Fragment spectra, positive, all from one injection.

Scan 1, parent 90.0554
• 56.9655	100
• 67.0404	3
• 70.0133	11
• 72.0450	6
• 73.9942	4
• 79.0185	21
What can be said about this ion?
Tentative composition C3H8NO2+. Some main peaks are unassigned, so the spectrum may be mixed. Observed at 346 s.

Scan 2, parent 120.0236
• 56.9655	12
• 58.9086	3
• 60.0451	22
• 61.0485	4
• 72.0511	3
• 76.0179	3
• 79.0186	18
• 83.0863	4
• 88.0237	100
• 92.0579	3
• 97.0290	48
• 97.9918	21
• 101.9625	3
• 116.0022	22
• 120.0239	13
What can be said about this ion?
Small ions: 60.0451 C2H6NO+. Observed at 346 s.

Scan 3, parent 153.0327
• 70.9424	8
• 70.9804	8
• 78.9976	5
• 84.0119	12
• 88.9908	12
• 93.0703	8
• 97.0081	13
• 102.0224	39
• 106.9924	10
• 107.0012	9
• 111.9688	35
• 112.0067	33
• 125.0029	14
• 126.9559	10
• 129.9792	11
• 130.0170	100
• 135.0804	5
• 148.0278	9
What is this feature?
Likely magnesium adduct ion: MgC5H9N2S+. Estimated probability 0.63. Observed at 346 s.

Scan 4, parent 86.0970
• 58.0658	21 C3H8N+ (loss of C2H4)
• 69.0706	42 C5H9+ (loss of NH3)
• 71.0736	8
• 86.0970	100 precursor
What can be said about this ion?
Likely formula C5H11N ([M+H]+, ion C5H12N+). Estimated probability 0.77. Observed at 346 s.
Chance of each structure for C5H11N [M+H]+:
- 2-ethyl-3-methylaziridine, CCC1NC1C (0.18)
- 2-ethyl-2-methylaziridine, CCC1(C)CN1 (0.13)
- Piperidine, C1CCNCC1 (0.12)
- 3-methylbut-3-en-2-amine, C=C(C)C(C)N (0.09)
- 3-methylbut-1-en-1-amine, CC(C)C=CN (0.08)
- not listed (0.40)

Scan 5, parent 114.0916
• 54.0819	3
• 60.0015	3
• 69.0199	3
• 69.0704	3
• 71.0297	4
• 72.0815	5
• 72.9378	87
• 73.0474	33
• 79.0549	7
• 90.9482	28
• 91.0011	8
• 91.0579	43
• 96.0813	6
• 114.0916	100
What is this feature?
The ion is C6H12NO+. This scan alone may not settle the call. Some main peaks are unassigned, so the spectrum may be mixed. Observed at 347 s.

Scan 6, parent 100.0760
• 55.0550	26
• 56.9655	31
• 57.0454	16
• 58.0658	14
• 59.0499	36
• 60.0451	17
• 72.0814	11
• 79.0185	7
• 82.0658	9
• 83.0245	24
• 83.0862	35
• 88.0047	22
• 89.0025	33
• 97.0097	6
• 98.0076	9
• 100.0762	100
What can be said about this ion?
Tentative composition C5H10NO+. May be an in-source fragment. Observed at 347 s.

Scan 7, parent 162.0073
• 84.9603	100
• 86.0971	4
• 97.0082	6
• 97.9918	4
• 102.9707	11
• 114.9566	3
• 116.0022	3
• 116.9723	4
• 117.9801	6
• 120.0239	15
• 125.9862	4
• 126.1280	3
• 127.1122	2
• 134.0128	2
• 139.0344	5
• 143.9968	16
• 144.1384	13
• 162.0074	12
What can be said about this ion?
Reads as inorganic or metal-containing ion. Estimated probability 0.80. Observed at 347 s.

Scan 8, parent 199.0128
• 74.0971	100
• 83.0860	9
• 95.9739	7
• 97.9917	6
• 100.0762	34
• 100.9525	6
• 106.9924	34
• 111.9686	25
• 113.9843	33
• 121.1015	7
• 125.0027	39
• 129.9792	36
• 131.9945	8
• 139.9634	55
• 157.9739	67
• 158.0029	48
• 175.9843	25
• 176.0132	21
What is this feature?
Likely calcium adduct ion: CaC4H10NO4Na+. Estimated probability 0.59. Observed at 348 s.

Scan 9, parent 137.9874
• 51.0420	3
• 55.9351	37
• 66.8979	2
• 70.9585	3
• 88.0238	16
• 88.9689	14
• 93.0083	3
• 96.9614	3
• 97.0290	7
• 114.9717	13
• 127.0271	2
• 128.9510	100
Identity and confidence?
Reads as inorganic or metal-containing ion. Estimated probability 0.80. Observed at 348 s.

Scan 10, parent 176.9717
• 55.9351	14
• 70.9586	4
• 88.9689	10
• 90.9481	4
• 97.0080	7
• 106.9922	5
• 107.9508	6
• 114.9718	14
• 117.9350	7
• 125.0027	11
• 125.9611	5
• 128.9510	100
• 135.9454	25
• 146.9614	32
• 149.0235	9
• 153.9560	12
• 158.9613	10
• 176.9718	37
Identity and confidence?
Reads as inorganic or metal-containing ion. Estimated probability 0.80. Observed at 349 s.

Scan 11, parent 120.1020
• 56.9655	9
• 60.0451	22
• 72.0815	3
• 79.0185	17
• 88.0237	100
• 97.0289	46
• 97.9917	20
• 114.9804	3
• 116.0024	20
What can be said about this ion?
Tentative composition C5H14NO2+. Some main peaks are unassigned, so the spectrum may be mixed. Observed at 349 s.

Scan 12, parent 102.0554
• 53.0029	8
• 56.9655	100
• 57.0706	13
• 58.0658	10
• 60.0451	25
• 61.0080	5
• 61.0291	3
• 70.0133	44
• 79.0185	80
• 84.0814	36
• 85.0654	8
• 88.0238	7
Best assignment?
Tentative composition C4H8NO2+. Some main peaks are unassigned, so the spectrum may be mixed. Observed at 349 s.

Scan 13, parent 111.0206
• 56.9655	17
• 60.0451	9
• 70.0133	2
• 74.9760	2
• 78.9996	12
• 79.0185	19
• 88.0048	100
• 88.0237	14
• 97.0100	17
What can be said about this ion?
No annotation. Observed at 350 s.

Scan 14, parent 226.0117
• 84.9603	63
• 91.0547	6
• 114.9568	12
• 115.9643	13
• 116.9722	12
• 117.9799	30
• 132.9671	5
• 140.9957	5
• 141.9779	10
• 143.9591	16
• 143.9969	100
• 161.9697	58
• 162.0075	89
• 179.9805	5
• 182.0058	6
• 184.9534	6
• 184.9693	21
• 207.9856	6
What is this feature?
Reads as inorganic or metal-containing ion. Estimated probability 0.80. Observed at 351 s.

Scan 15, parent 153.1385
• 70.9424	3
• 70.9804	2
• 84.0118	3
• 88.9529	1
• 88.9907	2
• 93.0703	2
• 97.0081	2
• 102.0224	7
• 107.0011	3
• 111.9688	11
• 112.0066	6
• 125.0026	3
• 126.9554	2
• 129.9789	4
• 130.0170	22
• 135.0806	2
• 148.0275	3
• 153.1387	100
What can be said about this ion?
Tentative composition C9H17N2+. This ion alone may not settle the call. Observed at 352 s.

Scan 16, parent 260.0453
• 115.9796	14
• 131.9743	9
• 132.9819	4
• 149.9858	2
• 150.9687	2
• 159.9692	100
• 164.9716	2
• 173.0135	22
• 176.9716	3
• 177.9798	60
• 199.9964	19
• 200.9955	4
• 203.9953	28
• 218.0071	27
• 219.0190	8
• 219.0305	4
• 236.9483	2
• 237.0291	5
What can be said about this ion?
Likely iron adduct ion: FeC8H16N2O4+. Estimated probability 0.81. Observed at 352 s.

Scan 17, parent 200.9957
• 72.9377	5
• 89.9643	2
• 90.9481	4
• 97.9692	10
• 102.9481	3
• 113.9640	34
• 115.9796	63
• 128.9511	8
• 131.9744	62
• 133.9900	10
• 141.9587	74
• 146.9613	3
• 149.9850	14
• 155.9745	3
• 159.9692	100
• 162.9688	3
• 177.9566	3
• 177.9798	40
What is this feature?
Reads as inorganic or metal-containing ion. Estimated probability 0.80. Observed at 352 s.

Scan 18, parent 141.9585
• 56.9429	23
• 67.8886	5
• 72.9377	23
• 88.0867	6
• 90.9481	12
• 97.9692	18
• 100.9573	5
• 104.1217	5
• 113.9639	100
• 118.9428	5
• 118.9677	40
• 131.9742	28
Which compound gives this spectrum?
Reads as inorganic or metal-containing ion. Estimated probability 0.80. Observed at 353 s.

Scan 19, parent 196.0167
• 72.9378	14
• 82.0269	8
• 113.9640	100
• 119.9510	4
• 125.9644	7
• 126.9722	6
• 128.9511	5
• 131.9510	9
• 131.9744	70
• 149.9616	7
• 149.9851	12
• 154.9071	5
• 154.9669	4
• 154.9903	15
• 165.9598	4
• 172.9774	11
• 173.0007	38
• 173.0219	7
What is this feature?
Reads as inorganic or metal-containing ion. Estimated probability 0.80. Observed at 356 s.

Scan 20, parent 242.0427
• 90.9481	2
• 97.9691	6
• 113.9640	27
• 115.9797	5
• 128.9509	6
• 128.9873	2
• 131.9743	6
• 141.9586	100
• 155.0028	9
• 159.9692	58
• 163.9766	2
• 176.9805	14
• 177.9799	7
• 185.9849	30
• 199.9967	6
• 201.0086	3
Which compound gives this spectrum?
Reads as inorganic or metal-containing ion. Estimated probability 0.80. Observed at 356 s.

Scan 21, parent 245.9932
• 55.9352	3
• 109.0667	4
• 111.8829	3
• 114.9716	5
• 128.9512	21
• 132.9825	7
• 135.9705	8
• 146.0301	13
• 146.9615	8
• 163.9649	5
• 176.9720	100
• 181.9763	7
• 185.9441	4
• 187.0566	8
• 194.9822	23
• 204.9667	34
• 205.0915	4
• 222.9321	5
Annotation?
Reads as inorganic or metal-containing ion. Estimated probability 0.80. Observed at 357 s.

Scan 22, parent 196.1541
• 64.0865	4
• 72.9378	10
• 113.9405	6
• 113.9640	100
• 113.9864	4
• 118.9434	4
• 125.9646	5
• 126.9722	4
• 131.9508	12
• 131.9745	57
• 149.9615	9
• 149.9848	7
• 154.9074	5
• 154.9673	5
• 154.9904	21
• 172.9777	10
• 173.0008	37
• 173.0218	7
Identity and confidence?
Reads as inorganic or metal-containing ion. Estimated probability 0.80. Observed at 358 s.

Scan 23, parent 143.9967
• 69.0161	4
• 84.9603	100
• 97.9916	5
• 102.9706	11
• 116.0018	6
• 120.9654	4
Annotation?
Reads as inorganic or metal-containing ion. Estimated probability 0.80. Observed at 358 s.

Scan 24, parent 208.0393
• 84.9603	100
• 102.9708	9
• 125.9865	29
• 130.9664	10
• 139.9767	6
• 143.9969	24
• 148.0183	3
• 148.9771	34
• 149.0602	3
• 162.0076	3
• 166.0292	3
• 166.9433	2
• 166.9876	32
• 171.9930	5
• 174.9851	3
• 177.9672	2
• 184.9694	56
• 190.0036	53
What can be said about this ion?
Reads as inorganic or metal-containing ion. Estimated probability 0.80. Observed at 359 s.

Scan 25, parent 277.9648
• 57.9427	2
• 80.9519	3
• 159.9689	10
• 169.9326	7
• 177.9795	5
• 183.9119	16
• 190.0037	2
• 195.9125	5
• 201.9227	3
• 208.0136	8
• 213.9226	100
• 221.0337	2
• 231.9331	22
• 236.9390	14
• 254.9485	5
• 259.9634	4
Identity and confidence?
Reads as inorganic or metal-containing ion. Estimated probability 0.80. Observed at 360 s.

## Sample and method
Mass spectrometer: Q Exactive
Method: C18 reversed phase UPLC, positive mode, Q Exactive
Run type: blank
Project: Massive Cotton pos gutcontent faeces
